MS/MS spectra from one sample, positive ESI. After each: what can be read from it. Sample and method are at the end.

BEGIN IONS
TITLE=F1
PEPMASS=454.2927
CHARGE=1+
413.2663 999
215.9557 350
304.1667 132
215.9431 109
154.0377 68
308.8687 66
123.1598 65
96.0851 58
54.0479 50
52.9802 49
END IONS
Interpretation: Tentative composition C21H45NO7P+. It comes off at 28.4 min.
Annotated peaks: 413.2663 C19H42O7P+

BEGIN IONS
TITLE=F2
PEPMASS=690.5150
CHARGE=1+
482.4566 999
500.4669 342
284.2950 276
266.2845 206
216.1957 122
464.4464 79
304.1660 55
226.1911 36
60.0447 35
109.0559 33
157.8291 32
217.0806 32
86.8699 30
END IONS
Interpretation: Likely the lipid HexCer 31:1;O4 (C37H71NO10, [M+H]+). It comes off at 28.5 min.
Annotated peaks: 216.1957 C12H26NO2+ | 266.2845 C18H36N+ | 284.2950 C18H38NO+ | 464.4464 C30H58NO2+ | 482.4566 C30H60NO3+ | 500.4669 C30H62NO4+

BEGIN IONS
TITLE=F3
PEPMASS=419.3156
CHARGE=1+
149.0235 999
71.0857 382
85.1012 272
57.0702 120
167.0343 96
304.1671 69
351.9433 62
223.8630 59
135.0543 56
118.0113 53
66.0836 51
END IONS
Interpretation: Formula candidates: C26H43O4+, score 0.88. The first would be C26H42O4 as [M+H]+. Under C26H43O4+: peaks explained: 167.0343 C8H7O4+, 149.0235 C8H5O3+, 85.1012 C6H13+, 71.0857 C5H11+, 57.0702 C4H9+. It comes off at 28.8 min.

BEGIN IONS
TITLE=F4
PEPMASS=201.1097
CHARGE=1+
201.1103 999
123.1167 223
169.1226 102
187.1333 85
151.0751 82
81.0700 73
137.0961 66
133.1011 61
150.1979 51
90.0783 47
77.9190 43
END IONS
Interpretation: Tentative composition C8H18NaO4+. This scan alone may not settle the call. It comes off at 28.9 min.

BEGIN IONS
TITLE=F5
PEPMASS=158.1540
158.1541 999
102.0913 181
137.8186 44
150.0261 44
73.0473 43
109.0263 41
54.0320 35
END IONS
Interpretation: C9H20NO+; most likely C9H19NO as [M+H]+. No structure assigned. It comes off at 29.0 min.

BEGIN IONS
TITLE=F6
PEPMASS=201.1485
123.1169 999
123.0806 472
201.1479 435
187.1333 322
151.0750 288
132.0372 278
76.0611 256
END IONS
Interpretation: C11H21O3+; most likely C11H20O3 as [M+H]+. No structure assigned. It comes off at 29.0 min.
Annotated peaks: 123.0806 C8H11O+ | 123.1169 C9H15+ | 187.1333 C10H19O3+ | 201.1479 C11H21O3+ precursor

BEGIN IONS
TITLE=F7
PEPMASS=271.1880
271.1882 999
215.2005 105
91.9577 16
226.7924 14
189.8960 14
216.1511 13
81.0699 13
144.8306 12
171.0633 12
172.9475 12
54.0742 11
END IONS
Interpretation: Formula candidates: C13H28NaO4+, score 0.08. It comes off at 29.0 min.

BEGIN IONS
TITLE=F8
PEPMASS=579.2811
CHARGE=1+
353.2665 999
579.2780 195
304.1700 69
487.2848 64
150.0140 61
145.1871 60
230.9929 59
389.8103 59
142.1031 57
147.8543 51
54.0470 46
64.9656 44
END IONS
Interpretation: Tentatively the lipid SQMG 16:0 (C25H48O11S, [M+Na]+). It comes off at 29.2 min.
Annotated peaks: 353.2665 C19H38NaO4+ | 579.2780 C25H48NaO11S+ precursor

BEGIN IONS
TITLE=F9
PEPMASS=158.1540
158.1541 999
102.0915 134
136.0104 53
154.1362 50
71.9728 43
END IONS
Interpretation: C9H20NO+; most likely C9H19NO as [M+H]+. No structure assigned. It comes off at 29.3 min.

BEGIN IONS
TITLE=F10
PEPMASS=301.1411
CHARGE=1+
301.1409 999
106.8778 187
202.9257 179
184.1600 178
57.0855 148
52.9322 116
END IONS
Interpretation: Ion formula C16H22NaO4+; adduct and structure open. Another ion of the same compound would help confirm this. It comes off at 29.4 min.

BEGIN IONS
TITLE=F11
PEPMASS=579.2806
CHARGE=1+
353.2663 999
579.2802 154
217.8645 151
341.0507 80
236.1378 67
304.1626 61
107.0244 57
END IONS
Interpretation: Tentatively the lipid SQMG 16:0 (C25H48O11S, [M+Na]+). It comes off at 29.5 min.
Annotated peaks: 341.0507 C9H18NaO10S+ | 353.2663 C19H38NaO4+ | 579.2802 C25H48NaO11S+ precursor

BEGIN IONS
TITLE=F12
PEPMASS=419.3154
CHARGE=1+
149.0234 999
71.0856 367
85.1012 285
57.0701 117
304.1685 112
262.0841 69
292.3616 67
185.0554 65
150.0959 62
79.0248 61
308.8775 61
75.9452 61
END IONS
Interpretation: Formula candidates: C26H43O4+, score 0.73. The first would be C26H42O4 as [M+H]+. Under C26H43O4+: main product ions: 149.0234 C8H5O3+, 85.1012 C6H13+, 71.0856 C5H11+, 57.0701 C4H9+. It comes off at 29.8 min.

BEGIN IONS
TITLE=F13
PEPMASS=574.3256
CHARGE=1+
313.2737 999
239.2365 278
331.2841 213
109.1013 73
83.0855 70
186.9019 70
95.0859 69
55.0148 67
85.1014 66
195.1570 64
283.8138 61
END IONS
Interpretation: Tentatively the lipid SQMG 16:0 (C25H48O11S, [M+NH4]+). It comes off at 30.1 min.
Annotated peaks: 83.0855 C6H11+ | 85.1014 C6H13+ | 95.0859 C7H11+ | 109.1013 C8H13+ | 239.2365 C16H31O+ | 313.2737 C19H37O3+ | 331.2841 C19H39O4+

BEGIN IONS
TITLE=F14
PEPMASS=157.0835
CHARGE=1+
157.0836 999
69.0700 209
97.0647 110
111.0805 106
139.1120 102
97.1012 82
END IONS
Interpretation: Tentative composition C6H14NaO3+. This scan alone may not settle the call. It comes off at 30.1 min.
Annotated peaks: 69.0700 C5H9+ | 97.0647 C6H9O+ | 157.0836 C6H14NaO3+ precursor

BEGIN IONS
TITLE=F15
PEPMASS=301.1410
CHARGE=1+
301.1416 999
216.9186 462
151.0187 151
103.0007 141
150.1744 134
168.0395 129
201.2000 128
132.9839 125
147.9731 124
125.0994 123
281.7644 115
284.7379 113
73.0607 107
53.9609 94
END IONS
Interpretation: Ion formula C16H22NaO4+; adduct and structure open. Another ion of the same compound would help confirm this. It comes off at 30.1 min.

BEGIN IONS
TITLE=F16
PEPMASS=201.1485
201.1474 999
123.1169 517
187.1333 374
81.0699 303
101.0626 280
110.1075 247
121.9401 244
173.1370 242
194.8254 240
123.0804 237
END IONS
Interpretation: Tentative composition C11H21O3+. It comes off at 30.2 min.
Annotated peaks: 81.0699 C6H9+ | 123.0804 C8H11O+ | 123.1169 C9H15+ | 187.1333 C10H19O3+ | 201.1474 C11H21O3+ precursor

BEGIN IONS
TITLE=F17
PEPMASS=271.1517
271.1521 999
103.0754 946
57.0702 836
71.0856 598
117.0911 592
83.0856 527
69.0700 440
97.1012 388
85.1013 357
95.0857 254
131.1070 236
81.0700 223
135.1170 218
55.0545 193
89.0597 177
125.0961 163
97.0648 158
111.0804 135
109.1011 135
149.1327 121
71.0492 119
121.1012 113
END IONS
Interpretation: Low-mass fragments fit 135.1170 C10H15+, 131.1070 C7H15O2+, 121.1012 C9H13+, 117.0911 C6H13O2+, 109.1011 C8H13+, 103.0754 C5H11O2+, 97.1012 C7H13+, 95.0857 C7H11+, 89.0597 C4H9O2+, 85.1013 C6H13+, 83.0856 C6H11+, 81.0700 C6H9+, 71.0856 C5H11+, 71.0492 C4H7O+, 69.0700 C5H9+, 57.0702 C4H9+, 55.0545 C4H7+. Often a marker: 89.0597 (polyethylene glycol unit); isomers are possible. Formula candidates: C12H24NaO5+, score 0.15. It comes off at 30.2 min.

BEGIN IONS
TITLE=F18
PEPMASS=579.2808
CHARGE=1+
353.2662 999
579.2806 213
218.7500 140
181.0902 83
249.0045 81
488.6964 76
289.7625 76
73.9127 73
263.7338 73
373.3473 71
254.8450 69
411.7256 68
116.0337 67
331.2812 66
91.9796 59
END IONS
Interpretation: Tentatively the lipid SQMG 16:0 (C25H48O11S, [M+Na]+). It comes off at 30.2 min.
Annotated peaks: 181.0902 C7H17O3S+ | 249.0045 C6H10NaO7S+ | 353.2662 C19H38NaO4+ | 579.2806 C25H48NaO11S+ precursor

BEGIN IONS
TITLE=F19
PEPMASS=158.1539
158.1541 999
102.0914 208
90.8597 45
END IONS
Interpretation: C9H20NO+; most likely C9H19NO as [M+H]+. No structure assigned. This scan alone may not settle the call. It comes off at 30.4 min.
Ranked candidates for C9H19NO [M+H]+: N,N-dibutylformamide, CCCCN(C=O)CCCC: 0.16 | N-tert-butyl-2,2-dimethylpropanamide, CC(C)(C)NC(=O)C(C)(C)C: 0.03 | none of these: 0.81
Annotated peaks: 102.0914 C5H12NO+ | 158.1541 C9H20NO+ precursor

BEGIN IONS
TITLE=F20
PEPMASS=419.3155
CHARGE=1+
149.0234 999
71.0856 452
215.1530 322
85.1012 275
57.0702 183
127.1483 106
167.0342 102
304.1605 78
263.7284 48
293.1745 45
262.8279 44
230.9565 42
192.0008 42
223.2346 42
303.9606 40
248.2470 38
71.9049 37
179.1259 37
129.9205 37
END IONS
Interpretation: Likely Diisononyl phthalate, CC(C)CCCCCCOC(=O)c1ccccc1C(=O)OCCCCCCC(C)C or a close isomer (C26H42O4, [M+H]+). It comes off at 30.8 min.
Ranked candidates for C26H42O4 [M+H]+: Diisononyl phthalate, CC(C)CCCCCCOC(=O)c1ccccc1C(=O)OCCCCCCC(C)C: 0.36 | Bis(3,5,5-trimethylhexyl) phthalate, CC(CCOC(=O)c1ccccc1C(=O)OCCC(C)CC(C)(C)C)CC(C)(C)C: 0.08 | none of these: 0.56
Annotated peaks: 57.0702 C4H9+ | 71.0856 C5H11+ | 85.1012 C6H13+ | 127.1483 C9H19+ | 149.0234 C8H5O3+ | 167.0342 C8H7O4+ | 293.1745 C17H25O4+

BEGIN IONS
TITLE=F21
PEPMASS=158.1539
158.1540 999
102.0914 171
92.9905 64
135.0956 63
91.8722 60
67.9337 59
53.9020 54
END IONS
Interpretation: C9H20NO+; most likely C9H19NO as [M+H]+. No structure assigned. It comes off at 31.1 min.

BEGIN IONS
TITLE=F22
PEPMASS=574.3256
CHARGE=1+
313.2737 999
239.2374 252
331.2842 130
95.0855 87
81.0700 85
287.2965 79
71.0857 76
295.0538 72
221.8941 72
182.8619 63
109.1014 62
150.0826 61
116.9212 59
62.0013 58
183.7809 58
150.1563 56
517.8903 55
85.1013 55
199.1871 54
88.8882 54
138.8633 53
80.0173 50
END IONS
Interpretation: C25H52NO11S+; most likely C25H48O11S as [M+NH4]+. No structure assigned. Likely class: Glycerolipids. It comes off at 31.2 min.
Annotated peaks: 71.0857 C5H11+ | 81.0700 C6H9+ | 85.1013 C6H13+ | 95.0855 C7H11+ | 109.1014 C8H13+ | 239.2374 C16H31O+ | 313.2737 C19H37O3+ | 331.2842 C19H39O4+

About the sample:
Listed for the study as a whole: Synechococcus, environmental samples
Mass spectrometer: Q Exactive HF
Preparation in this study: Extracts analysed by reversed-phase LC-MS/MS on a Q Exactive HF in positive mode; triplicate injections.
Study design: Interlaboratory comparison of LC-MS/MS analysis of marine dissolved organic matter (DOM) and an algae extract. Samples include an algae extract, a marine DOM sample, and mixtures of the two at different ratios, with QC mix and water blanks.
Method: positive mode LC-MS/MS, Q Exactive HF
Study: DOM Interlab-LCMS 2021 - Lab24
Tags: InterLab Study, DOM
